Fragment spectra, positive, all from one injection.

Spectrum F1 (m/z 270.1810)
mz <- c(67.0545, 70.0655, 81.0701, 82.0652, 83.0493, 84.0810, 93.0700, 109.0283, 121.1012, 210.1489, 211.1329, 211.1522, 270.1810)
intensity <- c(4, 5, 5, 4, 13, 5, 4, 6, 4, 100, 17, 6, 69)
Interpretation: Tentative composition C13H24N3O3+. This spectrum alone may not be enough to confirm it. Confidence 0.69. RT = 173 s.
Assigned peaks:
  270.1810 C13H24N3O3+ precursor
  211.1329 C12H19O3+ (CH5N3 lost)
  210.1489 C12H20NO2+ (CH4N2O lost)
  121.1012 C9H13+ (C4H11N3O3 lost)
  109.0283 C6H5O2+ (C7H19N3O lost)
  93.0700 C7H9+ (C6H15N3O3 lost)
  84.0810 C5H10N+ (C8H14N2O3 lost)
  83.0493 C5H7O+ (C8H17N3O2 lost)
  82.0652 C5H8N+ (C8H16N2O3 lost)
  81.0701 C6H9+ (C7H15N3O3 lost)
  70.0655 C4H8N+
  67.0545 C5H7+

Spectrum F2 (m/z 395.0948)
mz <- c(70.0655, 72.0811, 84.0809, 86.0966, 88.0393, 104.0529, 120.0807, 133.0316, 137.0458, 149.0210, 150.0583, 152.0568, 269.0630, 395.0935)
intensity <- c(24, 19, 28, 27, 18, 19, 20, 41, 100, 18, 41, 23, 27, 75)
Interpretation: Small ions: 137.0458 C5H5N4O+, 120.0807 C8H10N+, 88.0393 C3H6NO2+, 86.0966 C5H12N+, 84.0809 C5H10N+, 72.0811 C4H10N+, 70.0655 C4H8N+. Commonly read as 120.0807 (phenylalanine immonium), 86.0966 (leucine or isoleucine immonium), 84.0809 (lysine or pipecolate immonium), though other structures fit. No formula scored well. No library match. RT = 173 s

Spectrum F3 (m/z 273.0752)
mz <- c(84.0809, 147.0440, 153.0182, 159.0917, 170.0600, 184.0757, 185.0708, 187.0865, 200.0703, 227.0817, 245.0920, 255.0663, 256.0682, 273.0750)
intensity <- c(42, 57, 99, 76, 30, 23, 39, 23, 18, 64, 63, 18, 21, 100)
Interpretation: Small ions: 84.0809 C5H10N+. Commonly read as 84.0809 (lysine or pipecolate immonium), though other structures fit. No formula scored well. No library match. RT = 174 s

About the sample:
Source given for the study: C57BL/6N
Mass spectrometer: Q Exactive
Extract: methanol-water (1:1)
Time: post stress
Method: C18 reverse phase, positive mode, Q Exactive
Material: control food
Latitude and longitude as deposited: 42.06 N, 87.67 W
Title: ONR Primary - Stool
